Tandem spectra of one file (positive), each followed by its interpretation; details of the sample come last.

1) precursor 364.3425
mz:151.0967 ab:100 C6H15O4+;
mz:89.0598 ab:87;
mz:133.0860 ab:18;
mz:85.1014 ab:14 C6H13+;
mz:117.0547 ab:10 C5H9O3+;
mz:347.3160 ab:7 C20H43O4+;
mz:107.0704 ab:6 C4H11O3+
Interpretation: Tentatively 2-[2-(2-tetradecoxyethoxy)ethoxy]ethanol, CCCCCCCCCCCCCCOCCOCCOCCO or a related isomer (C20H42O4, [M+NH4]+). Class: Organooxygen compounds. Estimated probability 0.53. Retention 676 s.
Structure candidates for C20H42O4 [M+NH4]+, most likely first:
2-[2-(2-tetradecoxyethoxy)ethoxy]ethanol, CCCCCCCCCCCCCCOCCOCCOCCO (45%)
other (55%)

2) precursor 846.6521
mz:173.1539 ab:100 C10H21O2+;
mz:115.1119 ab:63 C7H15O+;
mz:117.0912 ab:40 C6H13O2+;
mz:101.0963 ab:11 C6H13O+;
mz:231.1959 ab:11 C13H27O3+;
mz:175.1332 ab:7 C9H19O3+;
mz:115.0757 ab:5 C6H11O2+;
mz:97.1014 ab:4;
mz:233.1747 ab:4;
mz:159.1382 ab:3;
mz:99.0806 ab:3;
mz:447.3476 ab:3;
mz:156.1389 ab:2;
mz:100.0758 ab:2
Interpretation: C43H92NO14+; most likely C43H88O14 as [M+NH4]+. No structure assigned. Class: Organooxygen compounds. Estimated probability 0.84. Retention 686 s.
Structure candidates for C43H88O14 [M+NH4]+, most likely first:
CCCCOCC(C)OCC(C)OCC(C)OCC(C)OCC(C)OCC(C)OCC(C)OCC(C)OCC(C)OCC(C)OCC(C)OCC(C)OCC(C)O (in silico) (17%)
CCCCOC(C)COC(C)COC(C)COC(C)COC(C)COC(C)COC(C)COC(C)COC(C)COC(C)COC(C)COC(C)COC(C)CO (9%)
other (74%)

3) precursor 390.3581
mz:89.0599 ab:100;
mz:151.0967 ab:88 C6H15O4+;
mz:133.0861 ab:32;
mz:347.3161 ab:29 C20H43O4+;
mz:85.1015 ab:14 C6H13+;
mz:107.0703 ab:8 C4H11O3+;
mz:97.1012 ab:5 C7H13+;
mz:117.0548 ab:4 C5H9O3+;
mz:83.0855 ab:4;
mz:111.1169 ab:3;
mz:130.0862 ab:2;
mz:285.2785 ab:2;
mz:95.0856 ab:2;
mz:125.1327 ab:2;
mz:99.1169 ab:2
Interpretation: Best ion formula, uncertain: C22H48NO4+. Estimated probability 0.85. Retention 683 s.

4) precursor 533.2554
mz:533.2554 ab:100 precursor;
mz:515.2449 ab:80 C33H31N4O2+;
mz:500.2214 ab:11 C32H28N4O2+•;
mz:505.2612 ab:5 C32H33N4O2+;
mz:487.2518 ab:4;
mz:471.2550 ab:3 C32H31N4+;
mz:263.2566 ab:2;
mz:485.1968 ab:2;
mz:486.2055 ab:2;
mz:262.2532 ab:2;
mz:518.2320 ab:2;
mz:456.2313 ab:2
Interpretation: C33H33N4O3+; most likely C33H32N4O3 as [M+H]+. No structure assigned. Class: Tetrapyrroles and derivatives. Estimated probability 0.81. Retention 686 s.

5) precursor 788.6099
mz:173.1538 ab:100 C10H21O2+;
mz:115.1119 ab:62 C7H15O+;
mz:117.0911 ab:40 C6H13O2+;
mz:231.1958 ab:11 C13H27O3+;
mz:101.0962 ab:10 C6H13O+;
mz:175.1331 ab:7 C9H19O3+;
mz:115.0756 ab:4 C6H11O2+;
mz:97.1013 ab:4;
mz:233.1747 ab:4;
mz:159.1382 ab:2;
mz:99.0805 ab:2
Interpretation: C40H86NO13+; most likely C40H82O13 as [M+NH4]+. No structure assigned. Class: Organooxygen compounds. Estimated probability 0.88. Retention 675 s.
Structure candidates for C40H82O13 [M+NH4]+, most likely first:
CCCCOCC(C)OCC(C)OCC(C)OCC(C)OCC(C)OCC(C)OCC(C)OCC(C)OCC(C)OCC(C)OCC(C)OCC(C)O (49%)
CCCCOC(C)COC(C)COC(C)COC(C)COC(C)COC(C)COC(C)COC(C)COC(C)COC(C)COC(C)COC(C)CO (15%)
other (36%)

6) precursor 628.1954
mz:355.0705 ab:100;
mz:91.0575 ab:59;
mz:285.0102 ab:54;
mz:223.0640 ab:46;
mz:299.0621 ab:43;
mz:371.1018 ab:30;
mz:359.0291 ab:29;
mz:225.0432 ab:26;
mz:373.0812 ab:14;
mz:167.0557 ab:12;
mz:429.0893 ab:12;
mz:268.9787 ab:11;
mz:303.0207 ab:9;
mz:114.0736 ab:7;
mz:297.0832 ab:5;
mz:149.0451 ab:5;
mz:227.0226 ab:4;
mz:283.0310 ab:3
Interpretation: Reads as siloxane background ion. Estimated probability 0.95. Retention 692 s.

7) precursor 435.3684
mz:89.0599 ab:100;
mz:133.0861 ab:44;
mz:85.1014 ab:17 C6H13+;
mz:239.1492 ab:9 C10H23O6+;
mz:195.1230 ab:8 C8H19O5+;
mz:177.1125 ab:8;
mz:392.3459 ab:8;
mz:107.0705 ab:5 C4H11O3+;
mz:151.0967 ab:4 C6H15O4+;
mz:97.1013 ab:4;
mz:83.0858 ab:4;
mz:90.0632 ab:4;
mz:130.0866 ab:4;
mz:196.1263 ab:4;
mz:111.1169 ab:2;
mz:134.0894 ab:2;
mz:117.0910 ab:2;
mz:99.1171 ab:2
Interpretation: Tentatively CCCCCCCCCCCCCCOCCOCCOCCOCCOCCO or a related isomer (C24H50O6, [M+H]+). Class: Organooxygen compounds. Estimated probability 0.57. Retention 682 s.
Structure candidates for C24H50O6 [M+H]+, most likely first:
CCCCCCCCCCCCCCOCCOCCOCCOCCOCCO (57%)
other (43%)

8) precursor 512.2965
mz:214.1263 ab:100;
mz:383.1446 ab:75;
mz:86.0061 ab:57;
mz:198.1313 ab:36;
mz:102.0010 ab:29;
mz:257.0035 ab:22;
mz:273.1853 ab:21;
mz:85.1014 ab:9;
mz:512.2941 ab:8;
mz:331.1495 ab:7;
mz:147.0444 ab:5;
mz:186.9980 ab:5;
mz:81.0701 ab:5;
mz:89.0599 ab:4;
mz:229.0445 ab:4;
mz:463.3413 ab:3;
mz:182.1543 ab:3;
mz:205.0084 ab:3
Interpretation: By mass alone: 85.1014 C6H13+. Formula candidates: C27H47NO4PS+ 0.10. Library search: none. Retention 689 s.

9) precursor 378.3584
mz:151.0967 ab:100 C6H15O4+;
mz:89.0599 ab:99;
mz:85.1014 ab:33 C6H13+;
mz:133.0861 ab:27;
mz:361.3320 ab:15 C21H45O4+;
mz:346.2462 ab:14;
mz:107.0704 ab:8 C4H11O3+;
mz:262.1888 ab:7;
mz:192.1103 ab:4;
mz:191.1070 ab:4;
mz:117.0548 ab:4;
mz:99.1169 ab:3;
mz:135.1169 ab:3;
mz:231.1596 ab:3;
mz:232.1627 ab:3;
mz:97.1013 ab:3;
mz:261.1848 ab:3;
mz:130.0865 ab:3
Interpretation: Tentatively 2-[2-(2-pentadecoxyethoxy)ethoxy]ethanol, CCCCCCCCCCCCCCCOCCOCCOCCO or a related isomer (C21H44O4, [M+NH4]+). Class: Organooxygen compounds. Estimated probability 0.64. Retention 689 s.
Structure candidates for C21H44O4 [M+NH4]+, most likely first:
2-[2-(2-pentadecoxyethoxy)ethoxy]ethanol, CCCCCCCCCCCCCCCOCCOCCOCCO (64%)
other (36%)

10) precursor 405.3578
mz:89.0599 ab:100;
mz:195.1229 ab:55 C8H19O5+;
mz:133.0861 ab:49;
mz:85.1014 ab:15 C6H13+;
mz:151.0967 ab:12 C6H15O4+;
mz:107.0704 ab:9 C4H11O3+;
mz:177.1125 ab:8;
mz:130.0863 ab:2
Interpretation: Tentatively 2-[2-[2-(2-pentadecoxyethoxy)ethoxy]ethoxy]ethanol, CCCCCCCCCCCCCCCOCCOCCOCCOCCO or a related isomer (C23H48O5, [M+H]+). Class: Organooxygen compounds. Estimated probability 0.70. Retention 692 s.
Structure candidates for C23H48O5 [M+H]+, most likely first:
2-[2-[2-(2-pentadecoxyethoxy)ethoxy]ethoxy]ethanol, CCCCCCCCCCCCCCCOCCOCCOCCOCCO (70%)
other (30%)

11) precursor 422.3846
mz:89.0599 ab:100;
mz:195.1230 ab:61 C8H19O5+;
mz:133.0861 ab:48;
mz:85.1014 ab:31 C6H13+;
mz:405.3581 ab:28 C23H49O5+;
mz:177.1124 ab:11;
mz:107.0704 ab:9 C4H11O3+;
mz:151.0966 ab:8 C6H15O4+;
mz:99.1170 ab:4 C7H15+;
mz:83.0857 ab:3;
mz:97.1015 ab:3;
mz:113.1325 ab:2;
mz:130.0863 ab:2;
mz:211.2420 ab:2;
mz:117.0547 ab:2
Interpretation: Tentatively 2-[2-[2-(2-pentadecoxyethoxy)ethoxy]ethoxy]ethanol, CCCCCCCCCCCCCCCOCCOCCOCCOCCO or a related isomer (C23H48O5, [M+NH4]+). Class: Organooxygen compounds. Estimated probability 0.51. Retention 688 s.
Structure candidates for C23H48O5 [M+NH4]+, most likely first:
2-[2-[2-(2-pentadecoxyethoxy)ethoxy]ethoxy]ethanol, CCCCCCCCCCCCCCCOCCOCCOCCOCCO (51%)
other (49%)

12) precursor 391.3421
mz:89.0598 ab:100;
mz:149.0235 ab:63;
mz:195.1229 ab:54 C8H19O5+;
mz:133.0860 ab:49;
mz:85.1014 ab:38 C6H13+;
mz:151.0966 ab:10 C6H15O4+;
mz:107.0704 ab:9 C4H11O3+;
mz:177.1124 ab:8;
mz:167.0341 ab:7;
mz:117.0911 ab:6 C6H13O2+;
mz:99.1169 ab:2;
mz:130.0864 ab:2
Interpretation: Likely 2-[2-[2-(2-tetradecoxyethoxy)ethoxy]ethoxy]ethanol, CCCCCCCCCCCCCCOCCOCCOCCOCCO or a close isomer (C22H46O5, [M+H]+). Class: Organooxygen compounds. Estimated probability 0.71. Retention 678 s.
Structure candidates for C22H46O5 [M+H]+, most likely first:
2-[2-[2-(2-tetradecoxyethoxy)ethoxy]ethoxy]ethanol, CCCCCCCCCCCCCCOCCOCCOCCOCCO (71%)
other (29%)

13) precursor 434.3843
mz:89.0599 ab:100;
mz:195.1230 ab:49 C8H19O5+;
mz:133.0860 ab:47;
mz:391.3428 ab:40 C22H47O5+;
mz:132.0659 ab:17 C5H10NO3+;
mz:85.1013 ab:17 C6H13+;
mz:177.1126 ab:12;
mz:107.0705 ab:10 C4H11O3+;
mz:151.0964 ab:9 C6H15O4+;
mz:97.1014 ab:7 C7H13+;
mz:109.1014 ab:7 C8H13+;
mz:83.0857 ab:7 C6H11+;
mz:81.0702 ab:6 C6H9+;
mz:111.1169 ab:6 C8H15+;
mz:95.0857 ab:6 C7H11+;
mz:187.0967 ab:5 C9H15O4+;
mz:117.0549 ab:4 C5H9O3+;
mz:111.0443 ab:4
Interpretation: C24H52NO5+; most likely C24H51NO5 as [M+H]+. No structure assigned. Estimated probability 0.78. Retention 683 s.
Structure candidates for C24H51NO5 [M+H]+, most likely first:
CCCCCCCCCCCCCCOCCOCCOCCOCCOCCN (in silico) (15%)
other (85%)

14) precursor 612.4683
mz:117.0548 ab:100 C5H9O3+;
mz:117.0913 ab:42 C6H13O2+;
mz:89.0600 ab:38 C4H9O2+;
mz:85.1014 ab:37 C6H13+;
mz:113.1327 ab:24 C8H17+;
mz:133.0862 ab:21 C6H13O3+;
mz:81.0702 ab:21 C6H9+;
mz:104.1072 ab:19;
mz:97.1014 ab:18 C7H13+;
mz:83.0859 ab:17 C6H11+;
mz:95.0857 ab:16 C7H11+;
mz:119.0859 ab:15 C9H11+;
mz:107.0856 ab:15 C8H11+;
mz:109.1013 ab:14 C8H13+;
mz:145.1014 ab:14 C11H13+;
mz:111.1171 ab:13 C8H15+;
mz:93.0702 ab:12 C7H9+;
mz:532.3909 ab:12
Interpretation: C31H66NO10+; most likely C31H62O10 as [M+NH4]+. No structure assigned. This scan alone may not settle the call. Estimated probability 0.84. Retention 683 s.

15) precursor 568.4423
mz:117.0912 ab:100 C6H13O2+;
mz:131.0705 ab:78 C6H11O3+;
mz:113.1326 ab:51 C8H17+;
mz:97.1013 ab:32 C7H13+;
mz:568.4436 ab:26 precursor;
mz:101.0963 ab:25 C6H13O+;
mz:171.1746 ab:25 C11H23O+;
mz:229.2166 ab:25 C14H29O2+;
mz:83.0858 ab:18 C6H11+;
mz:117.0548 ab:17 C5H9O3+;
mz:111.1169 ab:16 C8H15+;
mz:85.1014 ab:16 C6H13+;
mz:89.0599 ab:15 C4H9O2+;
mz:175.1334 ab:12 C9H19O3+;
mz:133.0861 ab:8 C6H13O3+;
mz:233.1750 ab:8 C12H25O4+;
mz:99.0806 ab:8 C6H11O+;
mz:115.0755 ab:8 C6H11O2+
Interpretation: Tentatively CCCCCCCCCCCCCCCOCCOCCOCCOCCOCCOCCOCC(=O)O or a related isomer (C29H58O9, [M+NH4]+). This scan alone may not settle the call. Estimated probability 0.63. Retention 684 s.
Structure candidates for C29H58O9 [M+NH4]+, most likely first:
CCCCCCCCCCCCCCCOCCOCCOCCOCCOCCOCCOCC(=O)O (63%)
other (37%)

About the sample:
Source given for the study: environmental samples
Acquired on: Q Exactive
Material: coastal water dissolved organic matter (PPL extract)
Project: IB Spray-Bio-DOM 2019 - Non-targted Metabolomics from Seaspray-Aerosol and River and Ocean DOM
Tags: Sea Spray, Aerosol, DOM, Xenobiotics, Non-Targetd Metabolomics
